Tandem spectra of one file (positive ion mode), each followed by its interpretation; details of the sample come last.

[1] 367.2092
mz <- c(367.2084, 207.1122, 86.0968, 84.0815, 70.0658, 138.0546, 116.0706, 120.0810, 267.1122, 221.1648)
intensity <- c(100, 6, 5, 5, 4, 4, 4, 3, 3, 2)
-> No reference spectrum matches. No formula scored well. Small ions: 120.0810 C8H10N+, 116.0706 C5H10NO2+, 86.0968 C5H12N+, 84.0815 C5H10N+, 70.0658 C4H8N+. Eluted at 176 s.

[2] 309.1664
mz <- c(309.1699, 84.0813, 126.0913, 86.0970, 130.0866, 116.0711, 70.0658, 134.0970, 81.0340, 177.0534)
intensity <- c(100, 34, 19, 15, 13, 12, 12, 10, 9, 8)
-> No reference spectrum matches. Candidate ion formulas, none certain: C13H29N2O2S2+ (score 0.13, explains 86%). Small ions: 130.0866 C6H12NO2+, 116.0711 C5H10NO2+, 86.0970 C5H12N+, 84.0813 C5H10N+, 81.0340 C5H5O+, 70.0658 C4H8N+. Eluted at 176 s.

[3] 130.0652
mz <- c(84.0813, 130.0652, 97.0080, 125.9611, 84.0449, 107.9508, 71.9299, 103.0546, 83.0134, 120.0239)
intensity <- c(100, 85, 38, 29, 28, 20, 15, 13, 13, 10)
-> Tentative composition C9H8N+. This scan alone may not settle the call. Much of the strong signal is not assigned to this ion. Eluted at 176 s.

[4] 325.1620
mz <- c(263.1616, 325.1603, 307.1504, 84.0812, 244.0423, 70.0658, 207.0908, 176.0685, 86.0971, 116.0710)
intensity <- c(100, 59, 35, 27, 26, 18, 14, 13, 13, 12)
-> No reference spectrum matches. No formula scored well. Small ions: 116.0710 C5H10NO2+, 86.0971 C5H12N+, 84.0812 C5H10N+, 70.0658 C4H8N+. Eluted at 177 s.

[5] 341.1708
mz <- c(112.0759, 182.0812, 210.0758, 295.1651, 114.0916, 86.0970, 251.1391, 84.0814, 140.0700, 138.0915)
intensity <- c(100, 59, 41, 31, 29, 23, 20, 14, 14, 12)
ann <- c("C6H10NO+", "C9H12NO3+", "C10H12NO4+", "C15H23N2O4+", "C6H12NO+", "C5H12N+", "C13H19N2O3+", "C5H10N+", "C7H10NO2+", "C8H12NO+")
-> Tentative composition C16H25N2O6+. Confidence 0.89. Eluted at 177 s.

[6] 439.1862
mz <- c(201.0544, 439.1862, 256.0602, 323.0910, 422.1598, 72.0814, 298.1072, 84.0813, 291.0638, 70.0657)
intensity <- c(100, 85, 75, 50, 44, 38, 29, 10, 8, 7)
ann <- c("C12H9O3+", "C24H27N2O6+ (precursor)", "C14H10NO4+", "C19H15O5+", "C24H24NO6+", "C4H10N+", "C17H16NO4+", "C5H10N+", NA, "C4H8N+")
-> Ion C24H27N2O6+, likely [M+H]+ of C24H26N2O6; structure open. Confidence 0.87. Eluted at 178 s.

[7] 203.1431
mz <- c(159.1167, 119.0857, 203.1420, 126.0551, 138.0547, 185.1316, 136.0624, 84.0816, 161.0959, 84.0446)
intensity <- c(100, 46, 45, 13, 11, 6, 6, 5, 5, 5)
ann <- c("C12H15+", "C9H11+", "C14H19O+ (precursor)", NA, NA, NA, NA, NA, "C11H13O+", NA)
-> Ion formula C14H19O+; adduct and structure open. This scan alone may not settle the call. Confidence 0.97. Eluted at 178 s.

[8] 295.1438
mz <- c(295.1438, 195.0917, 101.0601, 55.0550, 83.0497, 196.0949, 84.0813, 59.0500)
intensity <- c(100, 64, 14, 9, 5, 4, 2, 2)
ann <- c("C18H19N2O2+ (precursor)", "C13H11N2+", "C5H9O2+", "C4H7+", "C5H7O+", NA, NA, NA)
-> Tentatively 5-(2-phenylbenzimidazol-1-yl)pentanoic acid, O=C(O)CCCCn1c(-c2ccccc2)nc2ccccc21 (C18H18N2O2, [M+H]+). Confidence 0.62. Eluted at 178 s.
Candidates for C18H18N2O2 [M+H]+, with the chance of each: 5-(2-phenylbenzimidazol-1-yl)pentanoic acid, O=C(O)CCCCn1c(-c2ccccc2)nc2ccccc21 0.62; 5-(acridin-9-ylamino)pentanoic acid, O=C(O)CCCCNc1c2ccccc2nc2ccccc12 0.03; not listed 0.35

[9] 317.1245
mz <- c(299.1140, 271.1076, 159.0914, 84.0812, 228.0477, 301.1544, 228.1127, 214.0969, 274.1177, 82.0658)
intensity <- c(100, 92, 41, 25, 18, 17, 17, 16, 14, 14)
ann <- c("C15H15N4O3+", NA, "C10H11N2+", "C5H10N+", NA, NA, "C13H14N3O+", "C12H12N3O+", NA, "C5H8N+")
-> Ion C15H17N4O4+, likely [M+H]+ of C15H16N4O4; structure open. Likely class: Pteridines and derivatives. This scan alone may not settle the call. Confidence 0.85. Eluted at 179 s.

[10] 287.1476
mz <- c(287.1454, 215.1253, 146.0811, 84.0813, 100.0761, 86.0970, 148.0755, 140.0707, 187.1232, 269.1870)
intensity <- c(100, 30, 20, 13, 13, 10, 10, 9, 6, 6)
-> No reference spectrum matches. No formula scored well. Small ions: 140.0707 C7H10NO2+, 100.0761 C5H10NO+, 86.0970 C5H12N+, 84.0813 C5H10N+. Eluted at 179 s.

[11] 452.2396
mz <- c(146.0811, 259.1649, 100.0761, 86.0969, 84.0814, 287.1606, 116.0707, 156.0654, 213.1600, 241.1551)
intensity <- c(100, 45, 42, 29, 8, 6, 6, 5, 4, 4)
ann <- c("C6H12NO3+", "C12H23N2O4+", "C5H10NO+", "C5H12N+", "C5H10N+", "C13H23N2O5+", "C5H10NO2+", "C7H10NO3+", "C11H21N2O2+", "C12H21N2O3+")
-> Ion C22H34N3O7+, likely [M+H]+ of C22H33N3O7; structure open. Likely class: Carboxylic acids and derivatives. Confidence 0.90. Eluted at 179 s.

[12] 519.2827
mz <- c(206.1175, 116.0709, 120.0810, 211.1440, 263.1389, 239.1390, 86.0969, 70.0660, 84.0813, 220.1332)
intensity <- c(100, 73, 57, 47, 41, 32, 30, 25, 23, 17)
ann <- c("C12H16NO2+", "C5H10NO2+", "C8H10N+", "C11H19N2O2+", "C14H19N2O3+", "C12H19N2O3+", "C5H12N+", "C4H8N+", "C5H10N+", "C13H18NO2+")
-> Ion C26H39N4O7+, likely [M+H]+ of C26H38N4O7; structure open. Likely class: Carboxylic acids and derivatives. Confidence 0.83. Eluted at 180 s.

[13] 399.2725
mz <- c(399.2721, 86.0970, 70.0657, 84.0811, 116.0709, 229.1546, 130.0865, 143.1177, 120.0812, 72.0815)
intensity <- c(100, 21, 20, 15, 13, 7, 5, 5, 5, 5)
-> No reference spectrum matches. No formula scored well. Small ions: 130.0865 C6H12NO2+, 120.0812 C8H10N+, 116.0709 C5H10NO2+, 86.0970 C5H12N+, 84.0811 C5H10N+, 72.0815 C4H10N+, 70.0657 C4H8N+. Eluted at 181 s.

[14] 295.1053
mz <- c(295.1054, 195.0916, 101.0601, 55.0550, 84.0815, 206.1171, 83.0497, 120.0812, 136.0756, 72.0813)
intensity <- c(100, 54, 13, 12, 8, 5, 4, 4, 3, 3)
ann <- c("C15H16N2NaO3+ (precursor)", "C13H11N2+", "C5H9O2+", "C4H7+", "C5H10N+", NA, "C5H7O+", "C8H10N+", "C8H10NO+", "C4H10N+")
-> Ion C15H16N2NaO3+, likely [M+Na]+ of C15H16N2O3; structure open. This ion alone may not settle the call. Confidence 0.80. Eluted at 182 s.

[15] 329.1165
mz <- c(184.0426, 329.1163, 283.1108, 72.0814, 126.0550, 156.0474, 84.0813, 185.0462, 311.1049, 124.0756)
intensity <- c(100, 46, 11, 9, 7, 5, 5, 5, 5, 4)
ann <- c("C8H10NO2S+", "C14H21N2O5S+ (precursor)", "C13H19N2O3S+", "C4H10N+", "C6H8NO2+", "C7H10NOS+", "C5H10N+", NA, NA, "C7H10NO+")
-> Tentative composition C14H21N2O5S+. Confidence 0.62. Eluted at 183 s.

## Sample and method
Sample origin: Rattus norvegicus
Instrument: Q Exactive
Strain: Sprague Dawley
Latitude and longitude as deposited: 42.06 N, 87.67 W
Time: time point 1
Extract: methanol-water methanol-water (1:1)
Method: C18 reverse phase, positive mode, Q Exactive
Treatment: prebiotic diet (GOS and polydextrose)
Material: feces
Title: ONR Primary - Stool and Plasma
